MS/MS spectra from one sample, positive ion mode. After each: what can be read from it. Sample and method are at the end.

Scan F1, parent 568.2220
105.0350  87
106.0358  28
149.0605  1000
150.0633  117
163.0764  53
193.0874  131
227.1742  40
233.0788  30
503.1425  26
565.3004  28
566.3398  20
Likely formula C30H30O10 ([M+NH4]+, ion C30H34NO10+). Likely class: Benzene and substituted derivatives. A better scan would help confirm this. RT 403 s.
Structure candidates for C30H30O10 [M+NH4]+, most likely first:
12% O=C(OCCOCCOC(=O)c1ccccc1C(=O)OCCOCCOC(=O)c1ccccc1)c1ccccc1 (in silico)
5% O=C(OCCOCCOC(=O)c1ccc(C(=O)OCCOCCOC(=O)c2ccccc2)cc1)c1ccccc1 (in silico)
83% not listed
Peaks:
193.0874: C11H13O3+
163.0764: C10H11O2+
149.0605: C9H9O2+
105.0350: C7H5O+

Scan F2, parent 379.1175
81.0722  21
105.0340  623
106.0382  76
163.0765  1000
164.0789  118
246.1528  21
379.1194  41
Likely formula C20H20O6 ([M+Na]+, ion C20H20NaO6+). Likely class: Benzene and substituted derivatives. RT 400 s.
Structure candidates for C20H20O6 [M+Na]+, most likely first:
6% CC(COC(=O)C(C)OC(=O)c1ccccc1)OC(=O)c1ccccc1 (in silico)
4% CC(COC(=O)c1ccccc1)OC(=O)C(C)OC(=O)c1ccccc1 (in silico)
90% not listed
Peaks:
379.1194: C20H20NaO6+ precursor
163.0765: C10H11O2+
105.0340: C7H5O+

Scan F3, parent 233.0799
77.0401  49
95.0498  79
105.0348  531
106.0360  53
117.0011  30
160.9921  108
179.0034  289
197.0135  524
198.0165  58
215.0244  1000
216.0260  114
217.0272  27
Composition C11H14NaO4+; not identified further. This ion alone may not settle the call. Much of the strong signal is not assigned to this ion. RT 403 s.

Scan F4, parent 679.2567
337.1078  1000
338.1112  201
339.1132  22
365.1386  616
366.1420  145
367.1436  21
Best ion formula, uncertain: C38H40NaO10+. This ion alone may not settle the call. RT 395 s.

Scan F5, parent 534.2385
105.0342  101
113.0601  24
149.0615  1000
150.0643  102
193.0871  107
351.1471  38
Likely formula C27H32O10 ([M+NH4]+, ion C27H36NO10+). Likely class: Benzene and substituted derivatives. A better scan would help confirm this. RT 387 s.
Structure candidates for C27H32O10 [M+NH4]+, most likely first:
13% O=C(CCCC(=O)OCCOCCOC(=O)c1ccccc1)OCCOCCOC(=O)c1ccccc1 (in silico)
3% CC(CC(=O)OCCOCCOC(=O)c1ccccc1)C(=O)OCCOCCOC(=O)c1ccccc1 (in silico)
84% not listed
Peaks:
193.0871: C11H13O3+
149.0615: C9H9O2+
105.0342: C7H5O+

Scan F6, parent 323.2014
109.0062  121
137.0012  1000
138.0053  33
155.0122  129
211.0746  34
Likely butyl 3-dibutoxyphosphorylpropanoate, CCCCOC(=O)CCP(=O)(OCCCC)OCCCC (C15H31O5P, [M+H]+). Likely class: Organic phosphonic acids and derivatives. RT 389 s.
Structure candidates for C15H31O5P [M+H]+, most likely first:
72% butyl 3-dibutoxyphosphorylpropanoate, CCCCOC(=O)CCP(=O)(OCCCC)OCCCC
28% not listed
Peaks:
137.0012: C3H6O4P+
109.0062: C2H6O3P+

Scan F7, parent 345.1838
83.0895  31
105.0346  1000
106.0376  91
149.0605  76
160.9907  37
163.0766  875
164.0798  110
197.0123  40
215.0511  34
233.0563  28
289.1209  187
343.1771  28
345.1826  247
Best ion formula, uncertain: C15H31NaO5P+. Likely class: Organic phosphonic acids and derivatives. A better scan would help confirm this. RT 390 s.
Structure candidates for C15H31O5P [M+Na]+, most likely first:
29% butyl 3-dibutoxyphosphorylpropanoate, CCCCOC(=O)CCP(=O)(OCCCC)OCCCC
4% butyl 2-dibutoxyphosphorylpropanoate, CCCCOC(=O)C(C)P(=O)(OCCCC)OCCCC
67% not listed
Peaks:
289.1209: C11H23NaO5P+
163.0766: C10H11O2+
149.0605: C9H9O2+
105.0346: C7H5O+

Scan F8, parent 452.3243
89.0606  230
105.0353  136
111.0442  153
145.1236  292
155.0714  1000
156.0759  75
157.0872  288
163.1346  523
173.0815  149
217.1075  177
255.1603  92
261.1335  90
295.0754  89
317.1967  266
[M+NH4]+ of C22H42O8; best candidate, uncertain: Bis[2-(2-butoxyethoxy)ethyl] hexandioate, CCCCOCCOCCOC(=O)CCCCC(=O)OCCOCCOCCCC. RT 400 s.
Structure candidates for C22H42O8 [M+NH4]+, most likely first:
67% Bis[2-(2-butoxyethoxy)ethyl] hexandioate, CCCCOCCOCCOC(=O)CCCCC(=O)OCCOCCOCCCC
5% bis[2-[2-(2-methylpropoxy)ethoxy]ethyl] hexanedioate, CC(C)COCCOCCOC(=O)CCCCC(=O)OCCOCCOCC(C)C
28% not listed
Peaks:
217.1075: C10H17O5+
173.0815: C8H13O4+
163.1346: C8H19O3+
157.0872: C8H13O3+
155.0714: C8H11O3+
145.1236: C8H17O2+
111.0442: C6H7O2+
105.0353: C7H5O+
89.0606: C4H9O2+

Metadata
Organism or sample type: Homo sapiens
Instrument: maXis
Study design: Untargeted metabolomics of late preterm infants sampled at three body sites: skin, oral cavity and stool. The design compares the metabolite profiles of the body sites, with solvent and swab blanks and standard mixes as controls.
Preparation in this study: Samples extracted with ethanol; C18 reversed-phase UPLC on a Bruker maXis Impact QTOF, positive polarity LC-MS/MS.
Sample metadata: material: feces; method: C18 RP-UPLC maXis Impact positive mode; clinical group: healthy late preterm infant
